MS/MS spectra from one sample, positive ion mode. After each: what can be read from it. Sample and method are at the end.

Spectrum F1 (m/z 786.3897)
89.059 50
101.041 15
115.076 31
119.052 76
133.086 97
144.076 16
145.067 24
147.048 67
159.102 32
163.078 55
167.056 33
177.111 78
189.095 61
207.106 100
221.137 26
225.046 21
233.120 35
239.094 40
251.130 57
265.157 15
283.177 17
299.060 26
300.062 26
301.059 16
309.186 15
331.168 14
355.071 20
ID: Low-mass fragments fit 144.076 C5H10N3O2+, 115.076 C6H11O2+, 89.059 C4H9O2+. Often a marker: 89.059 (polyethylene glycol unit); isomers are possible. Retention time: 8.5 min.

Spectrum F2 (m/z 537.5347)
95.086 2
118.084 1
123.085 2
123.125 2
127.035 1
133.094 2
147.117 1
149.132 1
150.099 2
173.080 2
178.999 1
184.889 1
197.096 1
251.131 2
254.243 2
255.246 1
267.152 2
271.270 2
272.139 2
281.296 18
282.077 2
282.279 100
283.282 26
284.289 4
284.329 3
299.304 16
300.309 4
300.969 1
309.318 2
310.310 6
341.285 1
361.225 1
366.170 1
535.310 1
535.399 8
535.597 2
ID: Tentative composition C34H69N2O2+. A better scan would help confirm this. Estimated probability 0.72. Retention time: 8.7 min.
Possible structures for C34H68N2O2 [M+H]+ (probability): N-[2-(hexadecanoylamino)ethyl]hexadecanamide, CCCCCCCCCCCCCCCC(=O)NCCNC(=O)CCCCCCCCCCCCCCC (25%); 2-hexyl-N-[2-(2-hexyldecanoylamino)ethyl]decanamide, CCCCCCCCC(CCCCCC)C(=O)NCCNC(=O)C(CCCCCC)CCCCCCCC (3%); other (72%)

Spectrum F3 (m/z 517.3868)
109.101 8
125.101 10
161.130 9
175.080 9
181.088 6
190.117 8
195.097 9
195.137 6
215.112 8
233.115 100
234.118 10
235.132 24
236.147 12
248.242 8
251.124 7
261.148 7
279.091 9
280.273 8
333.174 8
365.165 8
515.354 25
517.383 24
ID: Ion C30H54NaO5+, likely [M+Na]+ of C30H54O5; structure open. This ion alone may not settle the call. Estimated probability 0.71. Retention time: 8.7 min.

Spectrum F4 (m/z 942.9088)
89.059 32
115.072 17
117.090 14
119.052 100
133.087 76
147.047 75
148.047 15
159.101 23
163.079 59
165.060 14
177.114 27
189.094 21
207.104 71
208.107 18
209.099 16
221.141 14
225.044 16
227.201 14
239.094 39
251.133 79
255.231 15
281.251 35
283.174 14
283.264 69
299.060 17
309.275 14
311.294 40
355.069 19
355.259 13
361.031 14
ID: Low-mass fragments fit 89.059 C4H9O2+. Often a marker: 89.059 (polyethylene glycol unit); isomers are possible. Retention time: 8.8 min.

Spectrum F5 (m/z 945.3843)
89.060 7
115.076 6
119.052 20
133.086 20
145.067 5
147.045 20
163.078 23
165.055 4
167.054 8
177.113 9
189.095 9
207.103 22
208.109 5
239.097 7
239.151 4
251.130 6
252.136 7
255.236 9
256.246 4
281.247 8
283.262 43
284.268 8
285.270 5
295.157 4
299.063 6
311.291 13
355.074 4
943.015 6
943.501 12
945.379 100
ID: Low-mass fragments fit 115.076 C6H11O2+, 89.060 C4H9O2+. Often a marker: 89.060 (polyethylene glycol unit); isomers are possible. Retention time: 9.1 min.

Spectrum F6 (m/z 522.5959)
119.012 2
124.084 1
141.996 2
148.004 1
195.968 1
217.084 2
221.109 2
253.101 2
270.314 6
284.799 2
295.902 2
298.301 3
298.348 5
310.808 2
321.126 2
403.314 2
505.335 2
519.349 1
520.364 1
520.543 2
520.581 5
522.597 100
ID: Tentative composition C36H76N+. Retention time: 9.2 min.

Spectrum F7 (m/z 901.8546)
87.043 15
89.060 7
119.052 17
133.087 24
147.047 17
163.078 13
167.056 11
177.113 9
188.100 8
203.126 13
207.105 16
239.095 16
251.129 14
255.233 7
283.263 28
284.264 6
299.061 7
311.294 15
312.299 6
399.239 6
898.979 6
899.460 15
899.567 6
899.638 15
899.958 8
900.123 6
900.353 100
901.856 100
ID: Low-mass fragments fit 89.060 C4H9O2+, 87.043 C4H7O2+. Retention time: 9.2 min.

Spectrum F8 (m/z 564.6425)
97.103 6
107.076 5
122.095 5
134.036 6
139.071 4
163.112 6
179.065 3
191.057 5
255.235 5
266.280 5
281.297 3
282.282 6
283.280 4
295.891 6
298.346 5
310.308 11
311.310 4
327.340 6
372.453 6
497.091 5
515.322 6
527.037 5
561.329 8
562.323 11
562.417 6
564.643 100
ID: Tentative composition C39H82N+. A better scan would help confirm this. Retention time: 9.2 min.

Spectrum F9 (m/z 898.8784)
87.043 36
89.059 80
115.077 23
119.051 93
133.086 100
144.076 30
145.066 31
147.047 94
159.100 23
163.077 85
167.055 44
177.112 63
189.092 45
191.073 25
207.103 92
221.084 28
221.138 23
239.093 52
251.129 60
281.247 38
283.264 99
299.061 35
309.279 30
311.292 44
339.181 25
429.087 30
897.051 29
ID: Low-mass fragments fit 89.059 C4H9O2+, 87.043 C4H7O2+. Often a marker: 89.059 (polyethylene glycol unit); isomers are possible. Retention time: 9.2 min.

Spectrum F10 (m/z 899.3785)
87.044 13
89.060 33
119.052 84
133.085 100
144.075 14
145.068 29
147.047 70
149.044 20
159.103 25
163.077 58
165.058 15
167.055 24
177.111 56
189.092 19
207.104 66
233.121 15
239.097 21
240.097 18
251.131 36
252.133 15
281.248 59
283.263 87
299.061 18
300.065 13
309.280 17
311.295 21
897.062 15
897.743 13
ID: Low-mass fragments fit 89.060 C4H9O2+, 87.044 C4H7O2+. Often a marker: 89.060 (polyethylene glycol unit); isomers are possible. Retention time: 9.3 min.

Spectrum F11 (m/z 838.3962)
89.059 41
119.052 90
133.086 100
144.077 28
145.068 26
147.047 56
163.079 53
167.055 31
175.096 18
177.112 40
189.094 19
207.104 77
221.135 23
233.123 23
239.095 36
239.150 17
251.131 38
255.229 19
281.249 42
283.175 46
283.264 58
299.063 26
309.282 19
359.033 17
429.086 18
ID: Low-mass fragments fit 89.059 C4H9O2+. Often a marker: 89.059 (polyethylene glycol unit); isomers are possible. Retention time: 9.5 min.

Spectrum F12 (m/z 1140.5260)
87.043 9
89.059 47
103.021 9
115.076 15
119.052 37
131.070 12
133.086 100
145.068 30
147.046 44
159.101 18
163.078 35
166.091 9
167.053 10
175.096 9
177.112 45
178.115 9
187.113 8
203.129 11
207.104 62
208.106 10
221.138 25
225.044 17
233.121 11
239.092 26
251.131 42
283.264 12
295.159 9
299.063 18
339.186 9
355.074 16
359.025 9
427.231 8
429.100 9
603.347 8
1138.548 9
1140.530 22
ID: Low-mass fragments fit 115.076 C6H11O2+, 89.059 C4H9O2+. Often a marker: 89.059 (polyethylene glycol unit); isomers are possible. Retention time: 9.6 min.

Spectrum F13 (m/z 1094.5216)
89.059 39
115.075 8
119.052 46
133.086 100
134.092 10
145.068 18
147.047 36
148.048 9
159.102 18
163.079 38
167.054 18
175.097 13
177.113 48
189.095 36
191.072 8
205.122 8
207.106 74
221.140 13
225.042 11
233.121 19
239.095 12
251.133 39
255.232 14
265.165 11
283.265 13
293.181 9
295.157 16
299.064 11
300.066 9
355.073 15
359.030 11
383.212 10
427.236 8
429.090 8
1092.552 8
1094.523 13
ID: Low-mass fragments fit 89.059 C4H9O2+. Often a marker: 89.059 (polyethylene glycol unit); isomers are possible. Retention time: 9.7 min.

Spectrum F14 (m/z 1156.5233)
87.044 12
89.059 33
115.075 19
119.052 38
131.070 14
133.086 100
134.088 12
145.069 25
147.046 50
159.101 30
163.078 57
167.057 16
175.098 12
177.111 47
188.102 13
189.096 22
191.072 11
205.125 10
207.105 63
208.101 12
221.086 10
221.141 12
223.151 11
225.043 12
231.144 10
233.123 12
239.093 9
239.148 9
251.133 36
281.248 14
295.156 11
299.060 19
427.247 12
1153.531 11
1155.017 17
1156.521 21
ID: Low-mass fragments fit 89.059 C4H9O2+, 87.044 C4H7O2+. Often a marker: 89.059 (polyethylene glycol unit); isomers are possible. Retention time: 9.8 min.

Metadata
Source: Homo sapiens
Acquired on: maXis
Treatment: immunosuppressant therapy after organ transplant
Side: Left
Time: lab visit
Material: face skin swab
Extract: methanol 100%
Clinical group: transplant recipients, chronic illness
Method: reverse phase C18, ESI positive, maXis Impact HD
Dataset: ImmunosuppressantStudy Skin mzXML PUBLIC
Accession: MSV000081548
